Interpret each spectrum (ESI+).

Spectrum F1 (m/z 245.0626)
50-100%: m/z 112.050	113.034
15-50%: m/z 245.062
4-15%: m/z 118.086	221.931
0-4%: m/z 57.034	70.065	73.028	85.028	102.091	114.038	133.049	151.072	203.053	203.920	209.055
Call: Ion formula probably C8H14NaO7+. This ion alone may not settle the call. Much of the strong signal is not assigned to this ion. Observed at 19 s.

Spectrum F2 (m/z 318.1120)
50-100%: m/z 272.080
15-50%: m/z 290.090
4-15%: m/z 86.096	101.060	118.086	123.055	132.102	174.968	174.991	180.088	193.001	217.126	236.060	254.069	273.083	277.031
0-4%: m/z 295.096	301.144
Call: Small ions: 123.055 C6H7N2O+, 118.086 C5H12NO2+, 86.096 C5H12N+. Observed at 22 s.

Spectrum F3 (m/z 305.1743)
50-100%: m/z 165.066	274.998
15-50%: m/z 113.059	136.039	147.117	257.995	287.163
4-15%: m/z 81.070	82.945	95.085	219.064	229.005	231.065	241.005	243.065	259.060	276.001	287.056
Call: Ion formula probably C18H25O4+. Much of the strong signal is not assigned to this ion. Observed at 11 s.

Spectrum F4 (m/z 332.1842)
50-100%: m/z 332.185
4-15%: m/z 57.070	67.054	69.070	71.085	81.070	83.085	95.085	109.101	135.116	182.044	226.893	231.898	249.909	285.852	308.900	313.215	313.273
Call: The ion is C19H26NO4+. A better scan would help confirm this. Observed at 13 s.
Fragment ions: 57.070 = C4H9+ | 67.054 = C5H7+ | 69.070 = C5H9+ | 71.085 = C5H11+ | 81.070 = C6H9+ | 83.085 = C6H11+ | 95.085 = C7H11+ | 109.101 = C8H13+ | 135.116 = C10H15+ | 182.044 = C8H8NO4+ | 332.185 = precursor

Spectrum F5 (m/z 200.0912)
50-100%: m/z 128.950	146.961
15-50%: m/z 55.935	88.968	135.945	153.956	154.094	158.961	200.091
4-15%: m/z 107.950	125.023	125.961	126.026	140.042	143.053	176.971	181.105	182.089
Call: Ion formula probably C9H14NO4+. This ion alone may not settle the call. Much of the strong signal is not assigned to this ion. Observed at 13 s.

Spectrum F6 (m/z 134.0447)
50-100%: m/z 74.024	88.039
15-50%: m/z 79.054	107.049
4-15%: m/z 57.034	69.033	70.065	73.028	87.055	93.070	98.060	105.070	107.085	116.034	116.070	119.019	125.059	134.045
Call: [M+H]+ of C4H7NO4; a weak lead is Aspartic acid, NC(CC(=O)O)C(=O)O or something close to it. Observed at 14 s.
Fragment ions: 57.034 = C3H5O+ (loss of CH3NO3) | 73.028 = C3H5O2+ (loss of CH3NO2) | 74.024 = C2H4NO2+ (loss of C2H4O2) | 88.039 = C3H6NO2+ (loss of CH2O2) | 116.034 = C4H6NO3+ (loss of H2O) | 134.045 = precursor
Possible structures for C4H7NO4 [M+H]+ (probability): Aspartic acid, NC(CC(=O)O)C(=O)O: 39% | 2-acetyloxy-2-aminoacetic acid, CC(=O)OC(N)C(=O)O: 3% | not listed: 58%

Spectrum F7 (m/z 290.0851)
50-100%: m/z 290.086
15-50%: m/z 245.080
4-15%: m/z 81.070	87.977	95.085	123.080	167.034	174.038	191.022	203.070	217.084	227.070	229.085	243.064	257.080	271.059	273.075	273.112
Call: Reads as metal adduct ion. Observed at 21 s.

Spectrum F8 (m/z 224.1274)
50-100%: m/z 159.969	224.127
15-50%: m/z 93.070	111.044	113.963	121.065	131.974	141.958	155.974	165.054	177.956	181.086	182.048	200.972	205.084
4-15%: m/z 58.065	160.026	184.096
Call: Ion formula probably C12H18NO3+. A better scan would help confirm this. Observed at 22 s.

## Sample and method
Organism: Alternaria
Acquired on: Q Exactive
Study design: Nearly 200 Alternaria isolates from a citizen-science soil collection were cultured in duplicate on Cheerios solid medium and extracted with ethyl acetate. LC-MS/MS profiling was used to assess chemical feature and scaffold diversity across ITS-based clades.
Extract: ethyl acetate
Material: fungal culture extract
Time: 3 weeks
Method: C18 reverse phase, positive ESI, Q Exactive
Title: Chemical and Genetic Fungal Diversity
Keywords: LCMS, ALTERNARIA
